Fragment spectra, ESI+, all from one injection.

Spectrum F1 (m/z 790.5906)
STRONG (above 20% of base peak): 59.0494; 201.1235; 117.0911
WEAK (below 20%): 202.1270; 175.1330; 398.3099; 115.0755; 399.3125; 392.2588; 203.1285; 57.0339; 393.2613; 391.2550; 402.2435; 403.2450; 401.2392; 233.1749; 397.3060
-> Fragments: 392.2588 C26H34NO2+, 175.1330 C9H19O3+, 117.0911 C6H13O2+, 115.0755 C6H11O2+, 59.0494 C3H7O+, 57.0339 C3H5O+. [M+NH4]+ of C39H80O14, probably CC(O)COC(C)COC(C)COC(C)COC(C)COC(C)COC(C)COC(C)COC(C)COC(C)COC(C)COC(C)COC(C)CO. Likely class: Organooxygen compounds. RT = 12.2 min.
Chance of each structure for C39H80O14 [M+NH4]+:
  CC(O)COC(C)COC(C)COC(C)COC(C)COC(C)COC(C)COC(C)COC(C)COC(C)COC(C)COC(C)COC(C)CO 72%
  other 28%

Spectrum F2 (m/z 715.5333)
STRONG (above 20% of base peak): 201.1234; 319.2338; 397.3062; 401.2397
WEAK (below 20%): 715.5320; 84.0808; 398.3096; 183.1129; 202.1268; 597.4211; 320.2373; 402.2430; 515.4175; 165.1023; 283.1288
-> Fragments: 397.3062 C22H41N2O4+, 319.2338 C14H31N4O4+, 201.1234 C9H17N2O3+. [M+H]+ of C36H70N6O8; a weak lead is CCCCCCCCCCCCC(=O)N(O)CCCCCNC(=O)CCC(=O)N(O)CCCCCNC(=O)CCC(=O)N(O)CCCCCN or something close to it. Likely class: Fatty Acyls. RT = 12.2 min.
Chance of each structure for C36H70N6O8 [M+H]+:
  CCCCCCCCCCCCC(=O)N(O)CCCCCNC(=O)CCC(=O)N(O)CCCCCNC(=O)CCC(=O)N(O)CCCCCN 31%
  CC(C)CCCCCCCCCC(=O)N(O)CCCCCNC(=O)CCC(=O)N(O)CCCCCNC(=O)CCC(=O)N(O)CCCCCN 29%
  other 40%

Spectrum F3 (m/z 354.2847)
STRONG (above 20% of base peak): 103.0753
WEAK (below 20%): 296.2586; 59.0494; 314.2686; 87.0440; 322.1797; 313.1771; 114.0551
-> Ion formula probably C17H40NO6+. The call may need more than this one scan. RT = 12.2 min.
Chance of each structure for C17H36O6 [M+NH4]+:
  CCCCOCCOCCOCOCCOCCOCCCC 26%
  CC(C)COCCOCCOCOCCOCCOCC(C)C 3%
  other 71%

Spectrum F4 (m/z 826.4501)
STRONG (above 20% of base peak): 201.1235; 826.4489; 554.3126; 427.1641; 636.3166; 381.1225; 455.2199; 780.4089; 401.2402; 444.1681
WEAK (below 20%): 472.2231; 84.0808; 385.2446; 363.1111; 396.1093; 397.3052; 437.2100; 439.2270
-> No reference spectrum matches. No formula scored well. Precursor loses C2H6O to 780.4089. Low-mass fragments fit 84.0808 C5H10N+. Commonly read as 84.0808 (lysine or pipecolate immonium), though other structures fit. RT = 12.2 min

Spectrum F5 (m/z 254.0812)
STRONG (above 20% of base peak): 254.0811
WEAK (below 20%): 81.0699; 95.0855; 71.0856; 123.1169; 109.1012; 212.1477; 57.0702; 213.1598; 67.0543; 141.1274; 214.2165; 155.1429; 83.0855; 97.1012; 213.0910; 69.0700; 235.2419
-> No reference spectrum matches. No formula scored well. Low-mass fragments fit 71.0856 C5H11+, 69.0700 C5H9+, 67.0543 C5H7+, 57.0702 C4H9+. RT = 12.3 min

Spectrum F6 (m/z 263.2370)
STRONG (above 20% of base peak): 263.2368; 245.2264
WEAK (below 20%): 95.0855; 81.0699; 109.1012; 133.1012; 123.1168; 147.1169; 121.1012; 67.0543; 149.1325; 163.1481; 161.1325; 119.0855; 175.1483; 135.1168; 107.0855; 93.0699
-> The ion is C18H31O+. Likely class: Fatty Acyls. RT = 12.3 min

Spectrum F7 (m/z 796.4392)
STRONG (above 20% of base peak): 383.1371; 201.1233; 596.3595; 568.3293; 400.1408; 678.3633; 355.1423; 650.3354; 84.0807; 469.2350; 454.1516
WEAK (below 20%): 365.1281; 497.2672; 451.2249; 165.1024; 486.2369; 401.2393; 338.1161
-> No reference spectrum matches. No formula scored well. Low-mass fragments fit 165.1024 C9H13N2O+, 84.0807 C5H10N+. Commonly read as 84.0807 (lysine or pipecolate immonium), though other structures fit. RT = 12.3 min

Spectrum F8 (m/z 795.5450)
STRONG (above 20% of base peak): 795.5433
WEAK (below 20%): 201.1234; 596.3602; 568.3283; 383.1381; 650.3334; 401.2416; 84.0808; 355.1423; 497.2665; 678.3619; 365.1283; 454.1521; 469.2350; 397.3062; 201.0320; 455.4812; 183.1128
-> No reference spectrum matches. No formula scored well. Low-mass fragments fit 84.0808 C5H10N+. RT = 12.3 min

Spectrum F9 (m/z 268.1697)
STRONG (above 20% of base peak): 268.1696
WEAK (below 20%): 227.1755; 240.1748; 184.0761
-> Assigned ions: 240.1748 C17H22N+, 184.0761 C12H10NO+. The ion is C18H22NO+. RT = 12.3 min

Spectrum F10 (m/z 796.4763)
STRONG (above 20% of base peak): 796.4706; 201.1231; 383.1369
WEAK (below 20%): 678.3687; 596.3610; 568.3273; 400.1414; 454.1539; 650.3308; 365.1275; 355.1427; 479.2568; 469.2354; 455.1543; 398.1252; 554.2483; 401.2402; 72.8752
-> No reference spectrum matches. No formula scored well. RT = 12.3 min

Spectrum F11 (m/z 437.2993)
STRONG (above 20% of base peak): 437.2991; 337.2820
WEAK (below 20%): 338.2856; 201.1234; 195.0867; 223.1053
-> Ion formula probably C22H42N2NaO5+. This ion alone may not settle the call. RT = 12.4 min

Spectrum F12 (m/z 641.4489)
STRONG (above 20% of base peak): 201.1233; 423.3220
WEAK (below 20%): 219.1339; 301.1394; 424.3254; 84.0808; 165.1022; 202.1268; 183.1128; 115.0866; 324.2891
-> Peaks explained: 423.3220 C24H43N2O4+, 219.1339 C9H19N2O4+, 201.1233 C9H17N2O3+. Ion formula probably C33H61N4O8+. RT = 12.4 min.
Chance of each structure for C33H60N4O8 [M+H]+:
  CC(C)CCCCCCCCCC=CC(=O)N(O)CCCCCNC(=O)CCC(=O)N(O)CCCCCNC(=O)CCC(=O)O (in silico) 12%
  other 88%

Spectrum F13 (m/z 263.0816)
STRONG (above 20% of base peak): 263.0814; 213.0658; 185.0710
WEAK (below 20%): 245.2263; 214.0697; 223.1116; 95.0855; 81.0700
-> Ion formula probably C16H11N2O2+. RT = 12.4 min

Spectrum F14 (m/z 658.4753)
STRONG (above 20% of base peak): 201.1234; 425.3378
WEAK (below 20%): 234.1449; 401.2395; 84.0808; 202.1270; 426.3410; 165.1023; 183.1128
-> Assigned ions: 425.3378 C24H45N2O4+, 201.1234 C9H17N2O3+. [M+H]+ of C33H63N5O8; a weak lead is Tenacibactin M, CC(C)CCCCCCCCCCCC(=O)N(O)CCCCCNC(=O)CCC(=O)N(O)CCCCCNC(=O)CCC(=O)NO or something close to it. Likely class: Fatty Acyls. RT = 12.4 min.
Chance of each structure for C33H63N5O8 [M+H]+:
  Tenacibactin M, CC(C)CCCCCCCCCCCC(=O)N(O)CCCCCNC(=O)CCC(=O)N(O)CCCCCNC(=O)CCC(=O)NO 35%
  other 65%

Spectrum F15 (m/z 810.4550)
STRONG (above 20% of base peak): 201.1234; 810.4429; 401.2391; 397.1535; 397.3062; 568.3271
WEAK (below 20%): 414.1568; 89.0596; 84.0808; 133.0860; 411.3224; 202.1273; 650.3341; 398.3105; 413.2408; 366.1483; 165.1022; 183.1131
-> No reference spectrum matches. No formula scored well. Low-mass fragments fit 133.0860 C6H13O3+, 89.0596 C4H9O2+, 84.0808 C5H10N+. RT = 12.4 min

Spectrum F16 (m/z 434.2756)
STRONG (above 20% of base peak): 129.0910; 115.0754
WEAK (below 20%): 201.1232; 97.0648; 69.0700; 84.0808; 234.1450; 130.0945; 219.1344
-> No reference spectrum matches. No formula scored well. Low-mass fragments fit 129.0910 C7H13O2+, 115.0754 C6H11O2+, 97.0648 C6H9O+, 84.0808 C5H10N+, 69.0700 C5H9+. RT = 12.4 min

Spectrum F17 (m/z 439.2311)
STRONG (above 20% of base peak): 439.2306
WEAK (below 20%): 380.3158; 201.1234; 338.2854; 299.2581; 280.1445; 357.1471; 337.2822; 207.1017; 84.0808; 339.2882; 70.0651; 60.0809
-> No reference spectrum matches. No formula scored well. Low-mass fragments fit 84.0808 C5H10N+, 70.0651 C4H8N+, 60.0809 C3H10N+. Commonly read as 84.0808 (lysine or pipecolate immonium), though other structures fit. RT = 12.4 min

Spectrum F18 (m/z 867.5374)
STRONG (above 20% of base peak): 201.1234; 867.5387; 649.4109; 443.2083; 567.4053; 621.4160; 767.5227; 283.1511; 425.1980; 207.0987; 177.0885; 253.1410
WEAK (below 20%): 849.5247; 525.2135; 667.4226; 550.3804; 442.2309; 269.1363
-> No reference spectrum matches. No formula scored well. Precursor loses H2O to 849.5247. RT = 12.4 min

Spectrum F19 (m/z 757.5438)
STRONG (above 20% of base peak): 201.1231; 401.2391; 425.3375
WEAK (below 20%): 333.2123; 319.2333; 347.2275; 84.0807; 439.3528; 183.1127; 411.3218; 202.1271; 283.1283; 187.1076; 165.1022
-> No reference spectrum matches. No formula scored well. Low-mass fragments fit 84.0807 C5H10N+. RT = 12.4 min

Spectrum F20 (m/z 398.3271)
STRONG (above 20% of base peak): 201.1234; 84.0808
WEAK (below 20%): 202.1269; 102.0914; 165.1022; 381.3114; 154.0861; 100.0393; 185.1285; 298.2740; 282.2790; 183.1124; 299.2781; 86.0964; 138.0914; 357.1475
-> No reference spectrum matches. No formula scored well. Low-mass fragments fit 165.1022 C9H13N2O+, 102.0914 C5H12NO+, 100.0393 C4H6NO2+, 84.0808 C5H10N+. Commonly read as 84.0808 (lysine or pipecolate immonium), though other structures fit. RT = 12.5 min

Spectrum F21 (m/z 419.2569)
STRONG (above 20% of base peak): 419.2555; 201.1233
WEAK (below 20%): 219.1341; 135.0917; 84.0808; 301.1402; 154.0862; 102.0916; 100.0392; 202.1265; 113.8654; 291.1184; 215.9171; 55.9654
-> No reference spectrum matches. Formula candidates: C20H39N2O5S+, score 0.27. Low-mass fragments fit 135.0917 C8H11N2+, 84.0808 C5H10N+. Commonly read as 84.0808 (lysine or pipecolate immonium), though other structures fit. RT = 12.5 min

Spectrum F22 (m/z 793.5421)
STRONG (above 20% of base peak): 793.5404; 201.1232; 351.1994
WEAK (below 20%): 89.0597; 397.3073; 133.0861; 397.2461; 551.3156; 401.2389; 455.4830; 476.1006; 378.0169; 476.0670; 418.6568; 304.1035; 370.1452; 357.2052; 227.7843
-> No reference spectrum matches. No formula scored well. Low-mass fragments fit 133.0861 C6H13O3+, 89.0597 C4H9O2+. Commonly read as 133.0861 (polyethylene glycol unit), 89.0597 (polyethylene glycol unit), though other structures fit. RT = 12.5 min

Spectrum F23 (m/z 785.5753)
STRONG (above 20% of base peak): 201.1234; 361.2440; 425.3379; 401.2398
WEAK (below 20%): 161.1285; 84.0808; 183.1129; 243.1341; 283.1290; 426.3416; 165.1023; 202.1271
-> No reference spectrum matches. No formula scored well. Low-mass fragments fit 161.1285 C7H17N2O2+, 84.0808 C5H10N+. RT = 12.6 min

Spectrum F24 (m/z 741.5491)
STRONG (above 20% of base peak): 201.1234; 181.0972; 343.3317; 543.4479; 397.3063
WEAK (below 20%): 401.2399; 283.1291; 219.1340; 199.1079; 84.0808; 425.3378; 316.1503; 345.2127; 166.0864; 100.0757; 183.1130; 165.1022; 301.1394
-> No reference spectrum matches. No formula scored well. Low-mass fragments fit 165.1022 C9H13N2O+, 100.0757 C5H10NO+, 84.0808 C5H10N+. Commonly read as 84.0808 (lysine or pipecolate immonium), though other structures fit. RT = 12.6 min

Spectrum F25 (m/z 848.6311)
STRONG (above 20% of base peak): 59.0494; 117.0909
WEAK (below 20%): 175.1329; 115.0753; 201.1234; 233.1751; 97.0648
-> Main product ions: 175.1329 C9H19O3+, 117.0909 C6H13O2+, 115.0753 C6H11O2+, 59.0494 C3H7O+. [M+NH4]+ of C42H86O15, probably CC(O)COC(C)COC(C)COC(C)COC(C)COC(C)COC(C)COC(C)COC(C)COC(C)COC(C)COC(C)COC(C)COC(C)CO. Likely class: Organooxygen compounds. RT = 12.6 min.
Chance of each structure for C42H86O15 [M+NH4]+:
  CC(O)COC(C)COC(C)COC(C)COC(C)COC(C)COC(C)COC(C)COC(C)COC(C)COC(C)COC(C)COC(C)COC(C)CO 79%
  other 21%

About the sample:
Organism or sample type: Micromonospora chokoriensis
Acquired on: Q Exactive
Extract: Bligh and Dyer extraction, lower layer, methanol reconstituted
Medium: A1 agar
Method: Q Exactive
Title: Micromonospora DesFerrioxamines
Tags: Micromonospora, Desferrioxamine, Ferrioxamine
